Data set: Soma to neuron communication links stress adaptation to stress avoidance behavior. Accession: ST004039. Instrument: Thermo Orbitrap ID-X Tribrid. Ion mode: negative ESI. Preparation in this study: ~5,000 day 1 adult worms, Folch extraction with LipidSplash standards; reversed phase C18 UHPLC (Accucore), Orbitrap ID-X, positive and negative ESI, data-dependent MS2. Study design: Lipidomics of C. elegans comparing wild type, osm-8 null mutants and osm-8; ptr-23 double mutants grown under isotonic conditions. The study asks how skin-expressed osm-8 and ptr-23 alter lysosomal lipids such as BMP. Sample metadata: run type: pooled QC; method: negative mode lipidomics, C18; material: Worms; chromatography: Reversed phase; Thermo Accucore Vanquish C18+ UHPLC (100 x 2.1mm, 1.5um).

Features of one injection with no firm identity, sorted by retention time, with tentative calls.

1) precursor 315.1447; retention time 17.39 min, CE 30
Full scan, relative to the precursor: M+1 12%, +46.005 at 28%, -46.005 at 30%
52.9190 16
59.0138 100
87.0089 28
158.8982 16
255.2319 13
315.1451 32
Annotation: Ion formula C15H23O7-; adduct and structure open. This scan alone may not settle the call.
Assigned peaks: m/z 315.1451 precursor; m/z 87.0089 C3H3O3-; m/z 59.0138 C2H3O2-

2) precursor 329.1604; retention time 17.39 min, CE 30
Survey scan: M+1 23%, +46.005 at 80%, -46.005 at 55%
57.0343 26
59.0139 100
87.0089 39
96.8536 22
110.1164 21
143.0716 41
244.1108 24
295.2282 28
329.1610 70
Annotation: Ion formula C16H25O7-; adduct and structure open. This scan alone may not settle the call.
Assigned peaks: m/z 329.1610 precursor; m/z 244.1108 C15H16O3-•; m/z 143.0716 C7H11O3-; m/z 87.0089 C3H3O3-; m/z 59.0139 C2H3O2-; m/z 57.0343 C3H5O-

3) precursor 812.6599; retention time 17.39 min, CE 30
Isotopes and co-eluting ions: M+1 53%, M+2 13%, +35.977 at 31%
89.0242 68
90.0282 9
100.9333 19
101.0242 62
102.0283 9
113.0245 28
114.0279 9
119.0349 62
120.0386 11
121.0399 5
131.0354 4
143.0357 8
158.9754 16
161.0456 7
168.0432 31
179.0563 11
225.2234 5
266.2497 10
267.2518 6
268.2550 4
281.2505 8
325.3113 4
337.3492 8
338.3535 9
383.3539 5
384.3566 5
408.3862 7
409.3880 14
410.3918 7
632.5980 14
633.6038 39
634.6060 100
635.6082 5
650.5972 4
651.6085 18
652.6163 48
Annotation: Likely the lipid HexCer 41:1;O3 (C47H91NO9, [M-H]-).
Assigned peaks: m/z 652.6163 C45H80O2-•; m/z 651.6085 C45H79O2-; m/z 634.6060 C45H78O-•; m/z 632.5980 C41H78NO3-; m/z 383.3539 C24H47O3-; m/z 266.2497 C17H32NO-; m/z 179.0563 C6H11O6-; m/z 168.0432 C8H8O4-•; m/z 161.0456 C6H9O5-; m/z 143.0357 C6H7O4-; m/z 119.0349 C4H7O4-; m/z 113.0245 C5H5O3-; m/z 101.0242 C4H5O3-; m/z 89.0242 C3H5O3-

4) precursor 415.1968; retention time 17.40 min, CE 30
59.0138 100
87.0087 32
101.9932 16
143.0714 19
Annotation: Ion formula probably C20H31O9-. The spectrum may be mixed.
Assigned peaks: m/z 143.0714 C7H11O3-; m/z 87.0087 C3H3O3-; m/z 59.0138 C2H3O2-

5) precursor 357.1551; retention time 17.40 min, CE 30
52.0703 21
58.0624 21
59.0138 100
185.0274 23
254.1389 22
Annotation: Ion formula probably C17H25O8-. The spectrum may be mixed.
Assigned peaks: m/z 59.0138 C2H3O2-

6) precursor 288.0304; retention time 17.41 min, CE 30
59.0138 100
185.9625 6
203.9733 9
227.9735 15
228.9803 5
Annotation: Tentative formulas, best first: C11H12Cl2N3O2- (81% of fragment height). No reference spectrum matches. The spectrum may be mixed.

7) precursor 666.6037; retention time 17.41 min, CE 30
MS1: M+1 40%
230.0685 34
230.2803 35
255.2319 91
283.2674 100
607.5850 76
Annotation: Ion formula C41H80NO5-; adduct and structure open. This scan alone may not settle the call. Much of the strong signal is not assigned to this ion.

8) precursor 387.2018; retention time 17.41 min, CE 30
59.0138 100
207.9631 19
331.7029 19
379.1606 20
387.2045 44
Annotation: Ion formula probably C19H31O8-. The spectrum may be mixed.
Assigned peaks: m/z 387.2045 precursor; m/z 59.0138 C2H3O2-

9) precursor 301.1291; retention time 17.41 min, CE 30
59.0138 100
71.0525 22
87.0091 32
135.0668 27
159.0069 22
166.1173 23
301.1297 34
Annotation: Ion formula C14H21O7-; adduct and structure open. This scan alone may not settle the call. The spectrum may be mixed.
Assigned peaks: m/z 301.1297 precursor; m/z 135.0668 C5H11O4-; m/z 87.0091 C3H3O3-; m/z 59.0138 C2H3O2-

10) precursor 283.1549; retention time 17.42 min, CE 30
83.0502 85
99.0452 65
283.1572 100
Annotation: Ion formula probably C15H23O5-. The spectrum may be mixed.
Assigned peaks: m/z 283.1572 precursor; m/z 99.0452 C5H7O2-; m/z 83.0502 C5H7O-

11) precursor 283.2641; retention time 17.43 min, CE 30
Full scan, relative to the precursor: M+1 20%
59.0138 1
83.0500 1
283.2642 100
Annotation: Ion formula C18H35O2-; adduct and structure open. This scan alone may not settle the call.
Structure candidates for C18H36O2 [M-H]-, most likely first: 2,4,6-trimethyl-2-(2-methylpentyl)nonanoic acid, CCCC(C)CC(C)CC(C)(CC(C)CCC)C(=O)O 0.06; 7-methyl-2-(3-methylhexyl)decanoic acid, CCCC(C)CCCCC(CCC(C)CCC)C(=O)O 0.05; other 0.89
Assigned peaks: m/z 283.2642 precursor; m/z 83.0500 C5H7O-; m/z 59.0138 C2H3O2-

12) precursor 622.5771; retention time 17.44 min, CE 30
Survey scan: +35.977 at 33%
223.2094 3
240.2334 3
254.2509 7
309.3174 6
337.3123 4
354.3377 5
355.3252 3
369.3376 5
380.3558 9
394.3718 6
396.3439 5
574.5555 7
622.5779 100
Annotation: Ion formula C39H76NO4-; adduct and structure open. This scan alone may not settle the call.

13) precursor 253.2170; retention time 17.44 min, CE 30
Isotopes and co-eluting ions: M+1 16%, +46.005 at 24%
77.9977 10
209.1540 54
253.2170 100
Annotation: Ion formula C16H29O2-; adduct and structure open. This scan alone may not settle the call.
Assigned peaks: m/z 253.2170 precursor; m/z 209.1540 C13H21O2-

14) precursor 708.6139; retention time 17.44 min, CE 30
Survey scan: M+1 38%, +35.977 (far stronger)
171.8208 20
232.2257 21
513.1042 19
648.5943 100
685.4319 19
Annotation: Likely the lipid Cer 41:2;O3 (C41H79NO4, [M+CH3COO]-).
Assigned peaks: m/z 648.5943 C41H78NO4-

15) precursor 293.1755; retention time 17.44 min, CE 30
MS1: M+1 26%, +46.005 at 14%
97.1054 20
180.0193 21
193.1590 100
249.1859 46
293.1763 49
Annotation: C17H25O4-; most likely C17H26O4 as [M-H]-. No structure assigned.
Structure candidates for C17H26O4 [M-H]-, most likely first: CC(C(=O)O)C(=O)OC1(C(C)C)C2CC3CC(C2)CC1C3 0.09; CC(C(=O)O)C(=O)OC1(C(C)C)CC2CC1C1CCCC21 0.06; other 0.85
Assigned peaks: m/z 293.1763 precursor; m/z 249.1859 C16H25O2-; m/z 193.1590 C13H21O-

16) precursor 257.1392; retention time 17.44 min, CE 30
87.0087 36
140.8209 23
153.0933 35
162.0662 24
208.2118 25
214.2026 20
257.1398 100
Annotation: Ion formula C13H21O5-; adduct and structure open. This scan alone may not settle the call. The spectrum may be mixed.
